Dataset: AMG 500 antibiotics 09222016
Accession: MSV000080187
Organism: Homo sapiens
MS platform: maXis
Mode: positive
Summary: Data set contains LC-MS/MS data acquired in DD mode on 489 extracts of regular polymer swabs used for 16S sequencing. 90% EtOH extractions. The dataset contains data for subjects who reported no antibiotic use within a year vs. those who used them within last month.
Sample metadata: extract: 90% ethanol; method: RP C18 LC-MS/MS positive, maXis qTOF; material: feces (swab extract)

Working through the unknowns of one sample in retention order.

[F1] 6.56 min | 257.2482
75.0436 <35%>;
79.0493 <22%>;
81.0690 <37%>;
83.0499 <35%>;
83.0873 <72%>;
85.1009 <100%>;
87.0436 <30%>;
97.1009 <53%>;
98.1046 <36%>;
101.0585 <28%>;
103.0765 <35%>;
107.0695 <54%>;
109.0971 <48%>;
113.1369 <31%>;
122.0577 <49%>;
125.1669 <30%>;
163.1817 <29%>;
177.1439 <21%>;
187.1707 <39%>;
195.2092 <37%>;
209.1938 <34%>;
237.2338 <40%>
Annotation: By mass alone: 97.1009 C7H13+, 87.0436 C4H7O2+, 85.1009 C6H13+, 75.0436 C3H7O2+.

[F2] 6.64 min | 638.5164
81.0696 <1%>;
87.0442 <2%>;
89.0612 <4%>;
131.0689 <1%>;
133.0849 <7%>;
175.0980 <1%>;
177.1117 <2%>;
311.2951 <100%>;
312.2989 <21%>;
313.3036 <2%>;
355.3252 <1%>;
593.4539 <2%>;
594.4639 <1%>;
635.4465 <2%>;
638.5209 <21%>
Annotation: [M+NH4]+ of C34H68O9; probably CCCCCCCCCCCCCCCCCC(=O)OCCOCCOCCOCCOCCOCCOCCOCC or a near isomer. Likely class: Fatty Acyls. Estimated probability 0.74.
Candidates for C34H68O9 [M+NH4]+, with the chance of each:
CCCCCCCCCCCCCCCCCC(=O)OCCOCCOCCOCCOCCOCCOCCOCC: 0.74
other: 0.26
Assigned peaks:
638.5209 precursor
311.2951 C20H39O2+

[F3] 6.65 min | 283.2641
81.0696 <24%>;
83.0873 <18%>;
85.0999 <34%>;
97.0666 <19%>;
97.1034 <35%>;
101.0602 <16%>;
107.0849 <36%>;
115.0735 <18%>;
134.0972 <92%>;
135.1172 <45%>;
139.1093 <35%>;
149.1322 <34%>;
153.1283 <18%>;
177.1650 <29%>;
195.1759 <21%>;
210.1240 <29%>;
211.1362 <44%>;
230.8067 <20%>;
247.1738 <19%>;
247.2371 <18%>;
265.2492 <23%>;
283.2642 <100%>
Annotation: The ion is C18H35O2+. Possibly formed in the source.

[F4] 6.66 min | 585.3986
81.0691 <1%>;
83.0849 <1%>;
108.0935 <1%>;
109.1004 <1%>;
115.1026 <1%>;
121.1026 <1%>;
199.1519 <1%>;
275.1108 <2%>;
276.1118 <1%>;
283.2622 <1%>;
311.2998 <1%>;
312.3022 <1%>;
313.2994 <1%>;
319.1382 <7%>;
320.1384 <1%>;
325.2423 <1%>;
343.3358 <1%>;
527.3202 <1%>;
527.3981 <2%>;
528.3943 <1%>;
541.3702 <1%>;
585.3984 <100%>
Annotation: [M+Na]+ of C30H58O9; a weak lead is CCCCCCCCCCCCCCCCCC(=O)OCCOCCOCCOCCOCCOCC(=O)O or something close to it. Estimated probability 0.65.
Candidates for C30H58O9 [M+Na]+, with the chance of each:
CCCCCCCCCCCCCCCCCC(=O)OCCOCCOCCOCCOCCOCC(=O)O: 0.65
other: 0.35
Assigned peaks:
585.3984 precursor
527.3202 C26H48NaO9+ (loss of C4H10)
283.2622 C18H35O2+
109.1004 C8H13+
83.0849 C6H11+
81.0691 C6H9+

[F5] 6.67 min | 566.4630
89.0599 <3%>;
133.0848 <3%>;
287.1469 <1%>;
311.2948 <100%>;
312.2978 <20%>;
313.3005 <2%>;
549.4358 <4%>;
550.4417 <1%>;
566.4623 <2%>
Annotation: [M+NH4]+ of C30H60O8; probably CCCCCCCCCCCCCCCCCC(=O)OCCOCCOCCOCCOCCOCCO or a near isomer. Likely class: Fatty Acyls. Estimated probability 0.72.
Candidates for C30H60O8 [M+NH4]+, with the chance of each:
CCCCCCCCCCCCCCCCCC(=O)OCCOCCOCCOCCOCCOCCO: 0.72
other: 0.28
Assigned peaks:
566.4623 precursor
549.4358 C30H61O8+ (loss of NH3)
311.2948 C20H39O2+

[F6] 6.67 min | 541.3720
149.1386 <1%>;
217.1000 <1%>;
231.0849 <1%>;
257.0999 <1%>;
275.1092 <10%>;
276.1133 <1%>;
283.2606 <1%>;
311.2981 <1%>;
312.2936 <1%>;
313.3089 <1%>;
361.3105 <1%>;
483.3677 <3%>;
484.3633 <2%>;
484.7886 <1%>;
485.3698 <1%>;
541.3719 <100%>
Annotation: [M+Na]+ of C28H54O8; probably CCCCCCCCCCCCCCCCCC(=O)OCCOCCOCCOCCOCC(=O)O or a near isomer. Likely class: Carboxylic acids and derivatives. Estimated probability 0.73.
Candidates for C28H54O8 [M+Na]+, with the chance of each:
CCCCCCCCCCCCCCCCCC(=O)OCCOCCOCCOCCOCC(=O)O: 0.73
other: 0.27
Assigned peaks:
541.3719 precursor
313.3089 C20H41O2+
275.1092 C10H20NaO7+
257.0999 C10H18NaO6+

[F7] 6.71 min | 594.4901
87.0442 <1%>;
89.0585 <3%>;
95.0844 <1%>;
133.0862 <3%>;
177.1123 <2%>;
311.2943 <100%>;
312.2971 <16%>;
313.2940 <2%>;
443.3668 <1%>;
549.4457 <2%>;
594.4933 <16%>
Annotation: [M+NH4]+ of C32H64O8; a weak lead is CCCCCCCCCCCCCCCCCC(=O)OCCOCCOCCOCCOCCOCCOCC or something close to it. Likely class: Fatty Acyls. Estimated probability 0.62.
Candidates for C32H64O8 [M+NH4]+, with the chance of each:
CCCCCCCCCCCCCCCCCC(=O)OCCOCCOCCOCCOCCOCCOCC: 0.62
CCCCCCCCC=CCCCCCCCCOCCOCCOCCOCCOCCOCCOCCO: 0.05
other: 0.33
Assigned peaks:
594.4933 precursor
311.2943 C20H39O2+

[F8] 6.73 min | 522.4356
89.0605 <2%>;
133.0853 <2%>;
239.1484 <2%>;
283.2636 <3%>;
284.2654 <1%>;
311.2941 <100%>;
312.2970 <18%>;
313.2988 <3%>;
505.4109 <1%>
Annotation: The ion is C28H60NO7+. Much of the strong signal is not assigned to this ion.

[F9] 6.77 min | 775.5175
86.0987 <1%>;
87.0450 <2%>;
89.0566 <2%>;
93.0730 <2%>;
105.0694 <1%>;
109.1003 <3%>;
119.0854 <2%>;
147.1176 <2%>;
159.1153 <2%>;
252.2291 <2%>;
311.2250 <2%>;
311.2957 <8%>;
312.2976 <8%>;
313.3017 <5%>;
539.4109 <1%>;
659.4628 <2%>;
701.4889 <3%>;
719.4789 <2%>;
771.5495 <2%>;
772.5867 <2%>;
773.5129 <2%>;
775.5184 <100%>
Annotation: By mass alone: 147.1176 C11H15+, 119.0854 C9H11+, 109.1003 C8H13+, 105.0694 C8H9+, 87.0450 C4H7O2+.

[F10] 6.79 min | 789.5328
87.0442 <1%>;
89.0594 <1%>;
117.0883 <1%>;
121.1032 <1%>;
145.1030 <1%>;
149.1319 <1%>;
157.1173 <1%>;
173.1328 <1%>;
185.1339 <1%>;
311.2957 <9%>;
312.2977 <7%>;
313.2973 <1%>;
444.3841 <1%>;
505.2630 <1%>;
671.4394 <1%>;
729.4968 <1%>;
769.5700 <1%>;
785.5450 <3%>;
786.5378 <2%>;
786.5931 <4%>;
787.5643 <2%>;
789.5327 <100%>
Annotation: Ion formula probably C40H78NaO13+. This ion alone may not settle the call.

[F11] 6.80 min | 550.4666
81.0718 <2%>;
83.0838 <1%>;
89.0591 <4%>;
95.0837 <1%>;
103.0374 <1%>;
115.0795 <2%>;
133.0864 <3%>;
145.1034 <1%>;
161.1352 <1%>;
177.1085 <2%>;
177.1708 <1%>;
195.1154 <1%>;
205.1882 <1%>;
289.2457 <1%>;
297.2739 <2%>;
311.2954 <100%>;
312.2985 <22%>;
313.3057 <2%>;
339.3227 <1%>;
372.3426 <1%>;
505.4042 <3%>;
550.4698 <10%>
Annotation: The ion is C30H64NO7+. Much of the strong signal is not assigned to this ion.

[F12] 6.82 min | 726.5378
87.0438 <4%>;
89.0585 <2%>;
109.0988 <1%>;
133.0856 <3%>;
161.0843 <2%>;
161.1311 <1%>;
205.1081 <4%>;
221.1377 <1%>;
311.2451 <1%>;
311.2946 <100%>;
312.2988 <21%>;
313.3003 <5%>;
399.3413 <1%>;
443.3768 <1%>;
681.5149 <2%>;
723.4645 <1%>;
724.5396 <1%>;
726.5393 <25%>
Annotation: Ion C37H76NO12+, likely [M+NH4]+ of C37H72O12; structure open. Estimated probability 0.86.
Candidates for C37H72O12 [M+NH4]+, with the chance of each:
CCCCCCCCCCCCCCCCCC(=O)OCCOCCOCCOCCOCCOCCOCCOCCOCCC(=O)O: 0.45
CCCCCCCCCCCCCCCCCC(=O)OCCOCCOCCOCCOCCOCCOCCOCCOCC(=O)OC: 0.20
other: 0.35
Assigned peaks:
726.5393 precursor
311.2946 C20H39O2+

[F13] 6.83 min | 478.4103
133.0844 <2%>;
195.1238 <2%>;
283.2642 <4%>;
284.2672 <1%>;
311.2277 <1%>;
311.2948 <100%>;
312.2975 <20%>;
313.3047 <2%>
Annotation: The ion is C26H56NO6+. Much of the strong signal is not assigned to this ion.

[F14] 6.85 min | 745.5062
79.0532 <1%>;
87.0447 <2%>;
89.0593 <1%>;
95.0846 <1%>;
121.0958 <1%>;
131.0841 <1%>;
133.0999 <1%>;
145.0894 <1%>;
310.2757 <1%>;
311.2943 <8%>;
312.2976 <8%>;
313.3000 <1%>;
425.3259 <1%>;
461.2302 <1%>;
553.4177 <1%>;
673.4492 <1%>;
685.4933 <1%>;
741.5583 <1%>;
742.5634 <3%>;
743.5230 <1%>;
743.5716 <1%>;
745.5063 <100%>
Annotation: Ion formula probably C38H74NaO12+.

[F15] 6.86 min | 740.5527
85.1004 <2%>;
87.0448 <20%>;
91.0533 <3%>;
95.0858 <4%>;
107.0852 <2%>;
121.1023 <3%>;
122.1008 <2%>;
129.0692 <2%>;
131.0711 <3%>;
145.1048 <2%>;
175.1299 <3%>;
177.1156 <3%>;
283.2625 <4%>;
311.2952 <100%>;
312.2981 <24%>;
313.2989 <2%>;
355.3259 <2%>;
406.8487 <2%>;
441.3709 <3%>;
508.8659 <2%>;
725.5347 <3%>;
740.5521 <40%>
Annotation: [M+NH4]+ of C38H74O12; a weak lead is CCCCCCCCCCCCCCCCCC(=O)OCCOCCOCCOCCOCCOCCOCCOCCOCCOC(C)=O or something close to it. Likely class: Fatty Acyls. Estimated probability 0.62.
Candidates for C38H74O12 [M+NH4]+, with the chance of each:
CCCCCCCCCCCCCCCCCC(=O)OCCOCCOCCOCCOCCOCCOCCOCCOCCOC(C)=O: 0.62
other: 0.38
Assigned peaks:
740.5521 precursor
311.2952 C20H39O2+
283.2625 C18H35O2+
87.0448 C4H7O2+

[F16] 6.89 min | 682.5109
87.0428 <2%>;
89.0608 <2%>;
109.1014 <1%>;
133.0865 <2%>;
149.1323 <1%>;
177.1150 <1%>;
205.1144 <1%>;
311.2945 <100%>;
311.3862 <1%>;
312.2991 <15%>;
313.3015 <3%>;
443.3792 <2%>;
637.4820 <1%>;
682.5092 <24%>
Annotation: Ion formula probably C35H72NO11+. Estimated probability 0.50.
Candidates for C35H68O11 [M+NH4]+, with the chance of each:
CCCCCCCCCCCCCCCCCC(=O)OCCOCCOCCOCCOCCOCCOCCOCC(=O)OC: 0.12
CCCCCCCCCCCCCCCCCC(=O)OCCOCCOCCOCCOCCOCCOCCOCCC(=O)O: 0.06
CCCCCCCCCCCCCCCCCC(=O)OCCOCCOCCOCCOCCOCCOCCOCCOC=O (in silico): 0.05
other: 0.77
Assigned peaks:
682.5092 precursor
311.2945 C20H39O2+

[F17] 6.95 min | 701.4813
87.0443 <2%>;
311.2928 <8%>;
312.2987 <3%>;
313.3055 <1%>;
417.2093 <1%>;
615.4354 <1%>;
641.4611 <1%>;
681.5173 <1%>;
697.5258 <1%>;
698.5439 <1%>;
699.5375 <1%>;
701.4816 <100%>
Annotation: [M+Na]+ of C36H70O11; probably CCCCCCCCCCCCCCCCCC(=O)OCCOCCOCCOCCOCCOCCOCCOCCOC(C)=O or a near isomer. Estimated probability 0.74.
Candidates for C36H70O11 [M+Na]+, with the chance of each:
CCCCCCCCCCCCCCCCCC(=O)OCCOCCOCCOCCOCCOCCOCCOCCOC(C)=O: 0.74
other: 0.26
Assigned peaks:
701.4816 precursor
417.2093 C18H34NaO9+
311.2928 C20H39O2+
87.0443 C4H7O2+

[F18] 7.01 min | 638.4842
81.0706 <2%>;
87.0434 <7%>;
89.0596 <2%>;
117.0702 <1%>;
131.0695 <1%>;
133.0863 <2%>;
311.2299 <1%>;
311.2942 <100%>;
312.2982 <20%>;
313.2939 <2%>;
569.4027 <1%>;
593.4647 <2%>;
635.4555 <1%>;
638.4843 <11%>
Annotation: [M+NH4]+ of C33H64O10; a weak lead is CCCCCCCCCCCCCCCCCC(=O)OCCOCCOCCOCCOCCOCCOCCC(=O)O or something close to it. Estimated probability 0.67.
Candidates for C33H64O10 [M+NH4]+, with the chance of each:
CCCCCCCCCCCCCCCCCC(=O)OCCOCCOCCOCCOCCOCCOCCC(=O)O: 0.67
CCCCCCCCCCCCCCCCCC(=O)OCCOCCOCCOCCOCCOCCOCC(=O)OC: 0.07
CCCCCCCCCCCCCCCCCC(=O)OCCOCC(OCCO)C1OCC(OCCO)C1OCCCO: 0.03
other: 0.23
Assigned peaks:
638.4843 precursor
311.2942 C20H39O2+
87.0434 C4H7O2+

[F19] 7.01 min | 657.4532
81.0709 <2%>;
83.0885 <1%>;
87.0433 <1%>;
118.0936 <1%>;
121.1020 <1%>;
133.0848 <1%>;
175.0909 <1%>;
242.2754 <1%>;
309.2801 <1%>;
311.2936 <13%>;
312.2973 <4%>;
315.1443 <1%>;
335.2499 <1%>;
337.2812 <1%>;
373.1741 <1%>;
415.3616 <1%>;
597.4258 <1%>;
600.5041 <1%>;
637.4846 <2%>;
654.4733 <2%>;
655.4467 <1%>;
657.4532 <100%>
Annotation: [M+Na]+ of C34H66O10; a weak lead is CCCCCCCCCCCCCCCCCC(=O)OCCOCCOCCOCCOCCOCCOCCOC(C)=O or something close to it. Likely class: Fatty Acyls. A better scan would help confirm this. Estimated probability 0.62.
Candidates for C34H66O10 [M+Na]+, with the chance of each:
CCCCCCCCCCCCCCCCCC(=O)OCCOCCOCCOCCOCCOCCOCCOC(C)=O: 0.62
other: 0.38
Assigned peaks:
657.4532 precursor
315.1443 C15H23O7+
311.2936 C20H39O2+
309.2801 C20H37O2+
121.1020 C9H13+
87.0433 C4H7O2+
81.0709 C6H9+

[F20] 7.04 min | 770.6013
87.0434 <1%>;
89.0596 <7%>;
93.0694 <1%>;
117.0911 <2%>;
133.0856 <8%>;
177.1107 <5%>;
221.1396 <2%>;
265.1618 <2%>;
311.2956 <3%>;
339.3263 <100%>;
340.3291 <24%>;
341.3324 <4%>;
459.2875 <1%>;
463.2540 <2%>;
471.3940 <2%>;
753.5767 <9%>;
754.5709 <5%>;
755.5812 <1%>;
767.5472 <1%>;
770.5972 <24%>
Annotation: Ion C40H84NO12+, likely [M+NH4]+ of C40H80O12; structure open. Estimated probability 0.83.
Candidates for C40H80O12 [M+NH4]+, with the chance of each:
CCCCCCCCCCCCCCCCCCCC(=O)OCCOCCOCCOCCOCCOCCOCCOCCOCCOCCO (in silico): 0.14
CCCCCCCCC=CCCCCCCCCOCCOCCOCCOCCOCCOCCOCCOCCOCCOCCOCCO (in silico): 0.03
other: 0.83
Assigned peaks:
770.5972 precursor
754.5709 C39H80NO12+ (loss of CH4)
753.5767 C40H81O12+ (loss of NH3)
339.3263 C22H43O2+
133.0856 C6H13O3+
89.0596 C4H9O2+

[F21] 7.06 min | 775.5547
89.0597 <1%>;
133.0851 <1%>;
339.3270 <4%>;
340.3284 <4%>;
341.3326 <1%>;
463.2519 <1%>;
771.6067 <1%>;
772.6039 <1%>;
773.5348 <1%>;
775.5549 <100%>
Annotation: Ion C40H80NaO12+, likely [M+Na]+ of C40H80O12; structure open.

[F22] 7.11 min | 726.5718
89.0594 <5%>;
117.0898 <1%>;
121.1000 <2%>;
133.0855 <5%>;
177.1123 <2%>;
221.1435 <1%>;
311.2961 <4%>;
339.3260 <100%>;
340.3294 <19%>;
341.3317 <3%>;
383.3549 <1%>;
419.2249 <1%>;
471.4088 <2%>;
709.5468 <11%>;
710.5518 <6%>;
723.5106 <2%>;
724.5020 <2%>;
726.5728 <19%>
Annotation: Ion C38H80NO11+, likely [M+NH4]+ of C38H76O11; structure open. Estimated probability 0.77.
Candidates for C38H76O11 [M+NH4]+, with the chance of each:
CCCCCCCCC=CCCCCCCCCOCCOCCOCCOCCOCCOCCOCCOCCOCCOCCO: 0.23
CCCCCCCCCCCCCCCCCCCC(=O)OCCOCCOCCOCCOCCOCCOCCOCCOCCO (in silico): 0.11
other: 0.66
Assigned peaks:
726.5728 precursor
709.5468 C38H77O11+ (loss of NH3)
339.3260 C22H43O2+
311.2961 C20H39O2+
